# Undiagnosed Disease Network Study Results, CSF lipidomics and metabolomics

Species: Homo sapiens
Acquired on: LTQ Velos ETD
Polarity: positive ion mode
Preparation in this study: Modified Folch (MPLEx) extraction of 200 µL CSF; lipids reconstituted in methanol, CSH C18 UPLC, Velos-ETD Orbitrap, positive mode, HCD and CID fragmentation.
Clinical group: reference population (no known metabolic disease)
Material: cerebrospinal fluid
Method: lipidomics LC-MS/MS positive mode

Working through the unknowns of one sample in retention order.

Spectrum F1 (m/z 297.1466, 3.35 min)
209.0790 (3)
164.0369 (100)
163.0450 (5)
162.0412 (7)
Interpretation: Formula candidates: C14H21N2O5+ 0.09.

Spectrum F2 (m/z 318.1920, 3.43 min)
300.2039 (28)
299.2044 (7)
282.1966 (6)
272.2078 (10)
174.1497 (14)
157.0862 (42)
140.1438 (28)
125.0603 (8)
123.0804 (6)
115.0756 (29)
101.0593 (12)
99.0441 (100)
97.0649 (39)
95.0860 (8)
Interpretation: Best ion formula, uncertain: C15H28NO6+.
Annotated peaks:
m/z 174.1497 C9H20NO2+
m/z 157.0862 C8H13O3+
m/z 125.0603 C7H9O2+
m/z 123.0804 C8H11O+
m/z 115.0756 C6H11O2+
m/z 101.0593 C5H9O2+
m/z 99.0441 C5H7O2+
m/z 97.0649 C6H9O+
m/z 95.0860 C7H11+

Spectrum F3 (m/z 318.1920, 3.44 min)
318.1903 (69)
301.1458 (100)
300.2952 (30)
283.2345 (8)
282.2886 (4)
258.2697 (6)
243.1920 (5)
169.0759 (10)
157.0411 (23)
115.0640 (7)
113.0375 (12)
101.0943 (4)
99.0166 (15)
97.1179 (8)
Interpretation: The ion is C15H28NO6+. A better scan would help confirm this.

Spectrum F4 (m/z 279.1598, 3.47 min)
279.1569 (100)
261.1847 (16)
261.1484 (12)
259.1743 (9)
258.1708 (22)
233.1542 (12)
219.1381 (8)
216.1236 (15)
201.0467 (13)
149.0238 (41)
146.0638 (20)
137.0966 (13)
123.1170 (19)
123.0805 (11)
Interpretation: C16H23O4+; most likely C16H22O4 as [M+H]+. No structure assigned.
Structure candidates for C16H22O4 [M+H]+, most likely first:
Dibutyl phthalate, CCCCOC(=O)c1ccccc1C(=O)OCCCC: 7%
Octyl hydrogen phthalate, CCCCCCCCOC(=O)c1ccccc1C(=O)O: 3%
other: 90%
Annotated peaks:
m/z 279.1569 precursor
m/z 261.1484 C16H21O3+
m/z 233.1542 C15H21O2+
m/z 219.1381 C14H19O2+
m/z 149.0238 C8H5O3+
m/z 137.0966 C9H13O+
m/z 123.1170 C9H15+
m/z 123.0805 C8H11O+

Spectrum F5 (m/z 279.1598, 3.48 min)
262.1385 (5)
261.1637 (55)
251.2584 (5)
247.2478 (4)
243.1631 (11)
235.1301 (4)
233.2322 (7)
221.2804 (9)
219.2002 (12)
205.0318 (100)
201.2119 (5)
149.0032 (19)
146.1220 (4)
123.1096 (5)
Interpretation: The ion is C16H23O4+. A better scan would help confirm this. Much of the strong signal is not assigned to this ion.

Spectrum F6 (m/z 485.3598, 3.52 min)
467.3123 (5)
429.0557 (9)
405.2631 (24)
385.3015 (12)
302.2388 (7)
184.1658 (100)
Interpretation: Best ion formula, uncertain: C26H49N2O6+. A better scan would help confirm this. Much of the strong signal is not assigned to this ion.

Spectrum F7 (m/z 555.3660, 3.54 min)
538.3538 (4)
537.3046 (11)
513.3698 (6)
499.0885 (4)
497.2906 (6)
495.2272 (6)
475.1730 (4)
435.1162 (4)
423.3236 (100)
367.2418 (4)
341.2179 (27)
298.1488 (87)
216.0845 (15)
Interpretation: C29H51N2O8+; most likely C29H50N2O8 as [M+H]+. No structure assigned. A better scan would help confirm this.
Annotated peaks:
m/z 497.2906 C25H41N2O8+
m/z 423.3236 C24H43N2O4+
m/z 367.2418 C16H35N2O7+
m/z 341.2179 C15H33O8+
m/z 298.1488 C11H24NO8+

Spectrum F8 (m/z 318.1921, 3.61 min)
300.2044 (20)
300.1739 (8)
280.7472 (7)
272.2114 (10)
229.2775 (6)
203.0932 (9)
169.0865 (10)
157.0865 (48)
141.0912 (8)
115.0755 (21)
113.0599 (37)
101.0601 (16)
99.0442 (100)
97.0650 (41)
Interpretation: C15H28NO6+; most likely C15H24O6 as [M+NH4]+. No structure assigned.
Annotated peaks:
m/z 203.0932 C9H15O5+
m/z 169.0865 C9H13O3+
m/z 157.0865 C8H13O3+
m/z 141.0912 C8H13O2+
m/z 115.0755 C6H11O2+
m/z 113.0599 C6H9O2+
m/z 101.0601 C5H9O2+
m/z 99.0442 C5H7O2+
m/z 97.0650 C6H9O+

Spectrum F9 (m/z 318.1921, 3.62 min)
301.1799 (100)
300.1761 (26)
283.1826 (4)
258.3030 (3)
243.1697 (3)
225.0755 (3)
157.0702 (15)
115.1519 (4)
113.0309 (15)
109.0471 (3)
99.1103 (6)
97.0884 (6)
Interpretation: The ion is C15H28NO6+. A better scan would help confirm this. Much of the strong signal is not assigned to this ion.

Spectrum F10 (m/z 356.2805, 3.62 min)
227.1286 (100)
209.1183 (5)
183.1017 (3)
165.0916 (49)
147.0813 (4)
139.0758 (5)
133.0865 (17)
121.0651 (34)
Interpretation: [M+NH4]+ of C20H34O4; a weak lead is CC(C)(C)CC(C)(C)c1ccc(OCCOCCOCCO)cc1 or something close to it.
Structure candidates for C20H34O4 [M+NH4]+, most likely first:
CC(C)(C)CC(C)(C)c1ccc(OCCOCCOCCO)cc1: 38%
CCCCCC(C)(C)c1ccc(OCCOCCOCCO)cc1: 6%
other: 56%
Annotated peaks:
m/z 227.1286 C12H19O4+
m/z 165.0916 C10H13O2+
m/z 139.0758 C8H11O2+
m/z 121.0651 C8H9O+

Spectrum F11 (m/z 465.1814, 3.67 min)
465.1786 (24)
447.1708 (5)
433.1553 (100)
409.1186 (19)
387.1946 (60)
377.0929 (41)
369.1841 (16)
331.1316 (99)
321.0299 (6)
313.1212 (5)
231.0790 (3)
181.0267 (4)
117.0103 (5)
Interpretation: Formula candidates: C21H29N4O6S+ 0.12; C27H30O5P+ 0.09. Precursor loses CH4O to 433.1553, C4H8 to 409.1186.

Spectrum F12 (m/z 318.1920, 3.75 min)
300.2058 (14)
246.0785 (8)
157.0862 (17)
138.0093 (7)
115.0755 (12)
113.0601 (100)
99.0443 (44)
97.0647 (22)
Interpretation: The ion is C15H28NO6+. A better scan would help confirm this.
Annotated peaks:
m/z 157.0862 C8H13O3+
m/z 115.0755 C6H11O2+
m/z 113.0601 C6H9O2+
m/z 99.0443 C5H7O2+
m/z 97.0647 C6H9O+

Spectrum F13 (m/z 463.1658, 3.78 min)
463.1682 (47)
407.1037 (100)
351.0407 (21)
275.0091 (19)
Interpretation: Formula candidates: C21H27N4O6S+ 0.10. Precursor loses C4H8 to 407.1037.

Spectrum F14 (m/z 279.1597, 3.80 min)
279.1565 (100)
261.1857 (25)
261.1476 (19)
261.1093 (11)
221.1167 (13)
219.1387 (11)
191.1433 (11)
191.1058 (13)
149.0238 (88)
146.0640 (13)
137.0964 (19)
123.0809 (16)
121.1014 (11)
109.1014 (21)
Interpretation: C16H23O4+; most likely C16H22O4 as [M+H]+. No structure assigned.
Structure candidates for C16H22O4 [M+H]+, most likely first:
Dibutyl phthalate, CCCCOC(=O)c1ccccc1C(=O)OCCCC: 16%
Diisobutyl phthalate, CC(C)COC(=O)c1ccccc1C(=O)OCC(C)C: 3%
other: 81%
Annotated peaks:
m/z 279.1565 precursor
m/z 261.1476 C16H21O3+
m/z 221.1167 C13H17O3+
m/z 219.1387 C14H19O2+
m/z 191.1433 C13H19O+
m/z 191.1058 C12H15O2+
m/z 149.0238 C8H5O3+
m/z 137.0964 C9H13O+
m/z 123.0809 C8H11O+
m/z 121.1014 C9H13+
m/z 109.1014 C8H13+

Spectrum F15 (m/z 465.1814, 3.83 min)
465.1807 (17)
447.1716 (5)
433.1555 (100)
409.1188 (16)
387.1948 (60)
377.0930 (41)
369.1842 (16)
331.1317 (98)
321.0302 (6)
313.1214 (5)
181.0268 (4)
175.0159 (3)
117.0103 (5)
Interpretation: Formula candidates: C21H29N4O6S+ 0.12; C27H30O5P+ 0.10. Precursor loses CH4O to 433.1555, C4H8 to 409.1188.

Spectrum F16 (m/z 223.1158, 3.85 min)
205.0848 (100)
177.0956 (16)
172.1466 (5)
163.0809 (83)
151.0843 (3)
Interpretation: The ion is C13H19OS+. A better scan would help confirm this. Much of the strong signal is not assigned to this ion.

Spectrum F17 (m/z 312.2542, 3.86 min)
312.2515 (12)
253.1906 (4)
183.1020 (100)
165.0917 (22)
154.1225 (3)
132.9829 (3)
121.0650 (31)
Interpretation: [M+NH4]+ of C18H30O3; a weak lead is NP-40, CC(C)(C)CC(C)(C)c1ccc(OCCOCCO)cc1 or something close to it.
Structure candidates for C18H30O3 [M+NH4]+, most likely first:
NP-40, CC(C)(C)CC(C)(C)c1ccc(OCCOCCO)cc1: 44%
other: 56%
Annotated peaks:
m/z 312.2515 precursor
m/z 183.1020 C10H15O3+
m/z 165.0917 C10H13O2+
m/z 121.0650 C8H9O+

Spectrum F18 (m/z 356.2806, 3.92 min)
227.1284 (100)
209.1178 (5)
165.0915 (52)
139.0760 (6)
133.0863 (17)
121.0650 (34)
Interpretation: [M+NH4]+ of C20H34O4; a weak lead is CC(C)(C)CC(C)(C)c1ccc(OCCOCCOCCO)cc1 or something close to it.
Structure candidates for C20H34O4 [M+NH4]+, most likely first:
CC(C)(C)CC(C)(C)c1ccc(OCCOCCOCCO)cc1: 38%
CCCCCC(C)(C)c1ccc(OCCOCCOCCO)cc1: 6%
other: 56%
Annotated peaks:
m/z 227.1284 C12H19O4+
m/z 165.0915 C10H13O2+
m/z 139.0760 C8H11O2+
m/z 121.0650 C8H9O+

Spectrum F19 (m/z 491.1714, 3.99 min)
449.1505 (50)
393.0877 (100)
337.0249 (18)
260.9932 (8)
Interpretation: No annotation.

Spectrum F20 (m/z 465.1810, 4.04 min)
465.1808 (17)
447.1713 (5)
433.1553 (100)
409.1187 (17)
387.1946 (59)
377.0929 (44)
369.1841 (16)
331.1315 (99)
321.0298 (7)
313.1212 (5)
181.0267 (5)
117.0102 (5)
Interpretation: Precursor loses CH4O to 433.1553, C4H8 to 409.1187.

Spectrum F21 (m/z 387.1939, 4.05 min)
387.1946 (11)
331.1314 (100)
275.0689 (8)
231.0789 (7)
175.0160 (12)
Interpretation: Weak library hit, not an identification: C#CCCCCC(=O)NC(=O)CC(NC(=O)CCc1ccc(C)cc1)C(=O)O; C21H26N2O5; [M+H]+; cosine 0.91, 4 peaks. Formula candidates: C19H32O6P+ 0.26; C18H31N2O5S+ 0.13. Precursor loses C4H8 to 331.1314.

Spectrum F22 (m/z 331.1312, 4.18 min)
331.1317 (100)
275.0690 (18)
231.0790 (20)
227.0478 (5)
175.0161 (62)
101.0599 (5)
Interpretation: Best ion formula, uncertain: C15H24O6P+.
Structure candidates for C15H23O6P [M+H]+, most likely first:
CCCCOP(=O)(OCC1(CO)COC1)Oc1ccccc1 (in silico): 15%
other: 85%
Annotated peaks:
m/z 331.1317 precursor
m/z 275.0690 C11H16O6P+
m/z 231.0790 C10H16O4P+
m/z 227.0478 C10H12O4P+
m/z 175.0161 C6H8O4P+
m/z 101.0599 C5H9O2+

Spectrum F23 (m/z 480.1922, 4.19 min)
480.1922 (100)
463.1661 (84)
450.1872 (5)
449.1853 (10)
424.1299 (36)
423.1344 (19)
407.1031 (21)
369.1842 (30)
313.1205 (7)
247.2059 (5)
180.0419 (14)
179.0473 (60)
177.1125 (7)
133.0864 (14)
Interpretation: Formula candidates: C29H26N3O4+ 0.42. Precursor loses NH3 to 463.1661, C4H8 to 424.1299.

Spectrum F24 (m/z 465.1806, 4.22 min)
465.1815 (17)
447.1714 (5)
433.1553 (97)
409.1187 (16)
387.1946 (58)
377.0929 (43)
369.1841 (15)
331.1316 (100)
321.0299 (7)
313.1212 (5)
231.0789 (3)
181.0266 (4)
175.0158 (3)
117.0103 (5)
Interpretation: Formula candidates: C21H29N4O6S+ 0.18. Precursor loses CH4O to 433.1553, C4H8 to 409.1187.

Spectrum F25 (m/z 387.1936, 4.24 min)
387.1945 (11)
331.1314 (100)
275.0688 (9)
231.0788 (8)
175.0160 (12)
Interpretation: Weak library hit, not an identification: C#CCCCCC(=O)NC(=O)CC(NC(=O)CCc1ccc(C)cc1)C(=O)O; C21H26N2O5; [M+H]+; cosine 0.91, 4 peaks. Formula candidates: C19H32O6P+ 0.31. Precursor loses C4H8 to 331.1314.

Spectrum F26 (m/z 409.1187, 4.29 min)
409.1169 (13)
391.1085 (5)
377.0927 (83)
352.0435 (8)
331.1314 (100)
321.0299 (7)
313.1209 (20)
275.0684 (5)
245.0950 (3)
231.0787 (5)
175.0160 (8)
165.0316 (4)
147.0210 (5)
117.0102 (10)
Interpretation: Likely metal adduct ion.

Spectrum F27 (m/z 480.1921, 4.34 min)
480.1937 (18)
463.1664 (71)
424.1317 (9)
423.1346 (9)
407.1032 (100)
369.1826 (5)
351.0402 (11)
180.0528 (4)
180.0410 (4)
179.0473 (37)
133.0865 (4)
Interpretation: Formula candidates: C29H26N3O4+ 0.50; C24H31N3NaO4S+ 0.27. If C29H26N3O4+: fragments: 463.1664 C29H23N2O4+, 424.1317 C25H18N3O4+, 423.1346 C26H19N2O4+, 407.1032 C25H15N2O4+, 369.1826 C26H25O2+. Precursor loses NH3 to 463.1664.

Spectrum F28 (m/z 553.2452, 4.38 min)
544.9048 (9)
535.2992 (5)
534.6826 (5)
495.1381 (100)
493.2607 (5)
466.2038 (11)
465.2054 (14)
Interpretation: Best ion formula, uncertain: C29H38NaO9+. A better scan would help confirm this. Much of the strong signal is not assigned to this ion.

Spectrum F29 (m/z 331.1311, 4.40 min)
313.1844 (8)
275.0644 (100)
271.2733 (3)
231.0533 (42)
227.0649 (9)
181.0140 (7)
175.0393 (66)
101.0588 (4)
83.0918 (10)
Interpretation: Formula candidates: C17H19N2O5+ 0.10.
